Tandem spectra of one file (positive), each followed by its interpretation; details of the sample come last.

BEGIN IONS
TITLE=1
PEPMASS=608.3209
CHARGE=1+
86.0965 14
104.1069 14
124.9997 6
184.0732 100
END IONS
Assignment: Low-mass fragments fit 104.1069 C5H14NO+, 86.0965 C5H12N+. Formula: undetermined. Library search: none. Elutes at 4.0 min.

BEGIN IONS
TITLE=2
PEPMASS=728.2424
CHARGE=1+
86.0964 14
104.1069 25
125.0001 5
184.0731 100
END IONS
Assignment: Low-mass fragments fit 104.1069 C5H14NO+, 86.0964 C5H12N+. Possible markers: 104.1069 (choline). Formula: undetermined. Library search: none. Elutes at 4.0 min.

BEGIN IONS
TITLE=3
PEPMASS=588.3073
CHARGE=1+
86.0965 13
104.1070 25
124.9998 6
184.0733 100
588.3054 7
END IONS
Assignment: Tentative formulas, best first: C32H47NO7P+, score 0.55. The first would be C32H46NO7P as [M+H]+. Assuming C32H47NO7P+: peaks explained: 124.9998 C2H6O4P+, 104.1070 C5H14NO+, 86.0965 C5H12N+. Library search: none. Elutes at 3.8 min.

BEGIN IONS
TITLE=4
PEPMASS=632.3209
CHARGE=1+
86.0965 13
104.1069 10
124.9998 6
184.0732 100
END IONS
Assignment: Low-mass fragments fit 104.1069 C5H14NO+, 86.0965 C5H12N+. Formula: undetermined. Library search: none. Elutes at 3.8 min.

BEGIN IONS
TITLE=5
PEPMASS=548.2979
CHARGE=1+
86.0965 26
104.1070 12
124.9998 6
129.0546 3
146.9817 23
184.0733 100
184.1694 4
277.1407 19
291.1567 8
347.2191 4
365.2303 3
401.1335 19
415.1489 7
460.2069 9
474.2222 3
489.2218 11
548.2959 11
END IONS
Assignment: Losses from the precursor: C3H9N to 489.2218. Low-mass fragments fit 104.1070 C5H14NO+, 86.0965 C5H12N+. Formula: undetermined. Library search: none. Elutes at 3.8 min.

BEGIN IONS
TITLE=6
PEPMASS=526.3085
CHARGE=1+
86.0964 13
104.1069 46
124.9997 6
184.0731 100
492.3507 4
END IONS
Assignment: Low-mass fragments fit 104.1069 C5H14NO+, 86.0964 C5H12N+. Possible markers: 104.1069 (choline). Formula: undetermined. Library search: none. Elutes at 4.0 min.

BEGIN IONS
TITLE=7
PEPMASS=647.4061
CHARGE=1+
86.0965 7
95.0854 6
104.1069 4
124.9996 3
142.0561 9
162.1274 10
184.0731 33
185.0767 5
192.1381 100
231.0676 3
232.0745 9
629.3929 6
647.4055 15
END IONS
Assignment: Low-mass fragments fit 162.1274 C11H16N+, 95.0854 C7H11+, 86.0965 C5H12N+. Formula: undetermined. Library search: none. Elutes at 3.9 min.

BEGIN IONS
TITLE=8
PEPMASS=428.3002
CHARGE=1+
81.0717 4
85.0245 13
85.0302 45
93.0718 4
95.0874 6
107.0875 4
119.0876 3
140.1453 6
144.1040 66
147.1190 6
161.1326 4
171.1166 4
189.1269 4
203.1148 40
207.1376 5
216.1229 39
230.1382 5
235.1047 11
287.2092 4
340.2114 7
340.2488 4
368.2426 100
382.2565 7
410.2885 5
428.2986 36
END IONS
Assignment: Ion formula probably C23H42NO6+. Elutes at 3.9 min.
Assigned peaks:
m/z 171.1166 C13H15+
m/z 207.1376 C13H19O2+
m/z 216.1229 C10H18NO4+
m/z 230.1382 C11H20NO4+
m/z 340.2114 C18H30NO5+ loss of C5H12O
m/z 368.2426 C20H34NO5+ loss of C3H8O
m/z 382.2565 C21H36NO5+ loss of C2H6O
m/z 410.2885 C23H40NO5+ loss of H2O
m/z 428.2986 C23H42NO6+ precursor

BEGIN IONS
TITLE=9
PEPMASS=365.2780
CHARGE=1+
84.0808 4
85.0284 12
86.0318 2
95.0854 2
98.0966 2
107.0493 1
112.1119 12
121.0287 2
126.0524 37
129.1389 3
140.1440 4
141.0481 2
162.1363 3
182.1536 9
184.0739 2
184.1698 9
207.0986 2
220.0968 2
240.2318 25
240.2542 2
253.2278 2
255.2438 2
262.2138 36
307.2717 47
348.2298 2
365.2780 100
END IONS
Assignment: Likely Lauramidopropyl betaine, CCCCCCCCCCCC(=O)NCCC[N+](C)(C)CC(=O)[O-] or a close isomer (C19H38N2O3, [M+Na]+). Elutes at 4.0 min.
Assigned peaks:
m/z 84.0808 C5H10N+
m/z 85.0284 C4H5O2+
m/z 95.0854 C7H11+
m/z 112.1119 C7H14N+
m/z 121.0287 C7H5O2+
m/z 126.0524 C4H9NNaO2+
m/z 129.1389 C7H17N2+
m/z 140.1440 C9H18N+
m/z 182.1536 C11H20NO+
m/z 184.1698 C11H22NO+
m/z 240.2318 C15H30NO+
m/z 262.2138 C15H29NNaO+
m/z 307.2717 C17H36N2NaO+ loss of C2H2O2
m/z 365.2780 C19H38N2NaO3+ precursor
Structure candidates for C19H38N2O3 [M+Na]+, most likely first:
Lauramidopropyl betaine, CCCCCCCCCCCC(=O)NCCC[N+](C)(C)CC(=O)[O-] (0.89)
something else (0.11)

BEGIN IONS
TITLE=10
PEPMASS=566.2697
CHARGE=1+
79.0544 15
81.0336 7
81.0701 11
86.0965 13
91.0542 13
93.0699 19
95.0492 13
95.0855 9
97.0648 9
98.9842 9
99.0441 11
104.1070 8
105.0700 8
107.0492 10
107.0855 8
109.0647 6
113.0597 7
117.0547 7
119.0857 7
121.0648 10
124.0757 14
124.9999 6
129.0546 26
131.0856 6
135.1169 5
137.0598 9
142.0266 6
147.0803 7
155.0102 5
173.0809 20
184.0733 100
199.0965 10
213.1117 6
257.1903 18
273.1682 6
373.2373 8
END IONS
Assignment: Low-mass fragments fit 131.0856 C10H11+, 119.0857 C9H11+, 117.0547 C5H9O3+, 107.0855 C8H11+, 105.0700 C8H9+, 104.1070 C5H14NO+, 95.0855 C7H11+, 93.0699 C7H9+, 91.0542 C7H7+, 86.0965 C5H12N+, 81.0701 C6H9+, 79.0544 C6H7+. Tentative formulas, best first: C25H45NO11P+, score 0.15. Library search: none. Elutes at 3.9 min.

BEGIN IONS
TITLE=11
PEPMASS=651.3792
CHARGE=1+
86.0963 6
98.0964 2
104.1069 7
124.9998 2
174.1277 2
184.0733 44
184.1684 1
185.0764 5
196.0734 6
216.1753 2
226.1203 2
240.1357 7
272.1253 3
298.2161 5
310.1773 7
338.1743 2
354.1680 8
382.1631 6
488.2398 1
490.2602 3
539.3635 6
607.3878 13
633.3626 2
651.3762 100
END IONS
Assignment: Losses from the precursor: CO2 to 607.3878. Low-mass fragments fit 104.1069 C5H14NO+, 86.0963 C5H12N+. Possible markers: 104.1069 (choline). Formula: undetermined. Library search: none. Elutes at 3.9 min.

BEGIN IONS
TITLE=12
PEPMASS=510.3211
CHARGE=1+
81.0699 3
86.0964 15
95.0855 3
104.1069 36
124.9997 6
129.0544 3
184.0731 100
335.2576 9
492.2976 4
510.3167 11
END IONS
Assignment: Tentatively the lipid LPC 16:1;O (C24H48NO8P, [M+H]+). Elutes at 4.0 min.
Assigned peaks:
m/z 86.0964 C5H12N+
m/z 104.1069 C5H14NO+
m/z 124.9997 C2H6O4P+
m/z 335.2576 C21H35O3+
m/z 510.3167 C24H49NO8P+ precursor

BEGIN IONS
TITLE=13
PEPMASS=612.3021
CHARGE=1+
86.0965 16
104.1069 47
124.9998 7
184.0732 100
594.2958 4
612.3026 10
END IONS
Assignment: Low-mass fragments fit 104.1069 C5H14NO+, 86.0965 C5H12N+. Possible markers: 104.1069 (choline). Formula: undetermined. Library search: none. Elutes at 3.9 min.

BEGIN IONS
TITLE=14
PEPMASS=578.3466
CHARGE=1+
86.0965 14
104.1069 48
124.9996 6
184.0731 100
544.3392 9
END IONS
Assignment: Probably PC 20:2;O, C28H52NO9P, as [M+H]+. Elutes at 4.1 min.
Assigned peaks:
m/z 86.0965 C5H12N+
m/z 104.1069 C5H14NO+
m/z 124.9996 C2H6O4P+

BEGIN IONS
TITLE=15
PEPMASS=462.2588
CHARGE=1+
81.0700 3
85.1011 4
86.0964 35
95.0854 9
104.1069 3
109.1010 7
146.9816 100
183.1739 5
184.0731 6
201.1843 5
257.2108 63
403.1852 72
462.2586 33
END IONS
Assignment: Tentatively the lipid LPC 12:0 (C20H42NO7P, [M+Na]+). Elutes at 4.0 min.
Assigned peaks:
m/z 85.1011 C6H13+
m/z 86.0964 C5H12N+
m/z 95.0854 C7H11+
m/z 109.1010 C8H13+
m/z 146.9816 C2H5NaO4P+
m/z 183.1739 C12H23O+
m/z 201.1843 C12H25O2+
m/z 257.2108 C15H29O3+
m/z 403.1852 C17H33NaO7P+ loss of C3H9N
m/z 462.2586 C20H42NNaO7P+ precursor

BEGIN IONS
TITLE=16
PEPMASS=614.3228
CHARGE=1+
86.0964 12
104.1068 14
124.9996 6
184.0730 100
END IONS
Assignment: Low-mass fragments fit 104.1068 C5H14NO+, 86.0964 C5H12N+. Tentative formulas, best first: C34H49NO7P+, score 0.12. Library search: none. Elutes at 3.9 min.

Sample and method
Organism or sample type: Tunicata
Acquired on: 6545 Q-TOF LC/MS
Study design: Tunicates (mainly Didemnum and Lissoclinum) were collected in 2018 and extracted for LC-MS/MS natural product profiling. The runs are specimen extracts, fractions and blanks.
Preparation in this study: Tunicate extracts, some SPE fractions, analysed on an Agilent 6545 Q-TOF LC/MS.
Method: Agilent 6545 Q-TOF LC/MS
Material: tunicate
Dataset: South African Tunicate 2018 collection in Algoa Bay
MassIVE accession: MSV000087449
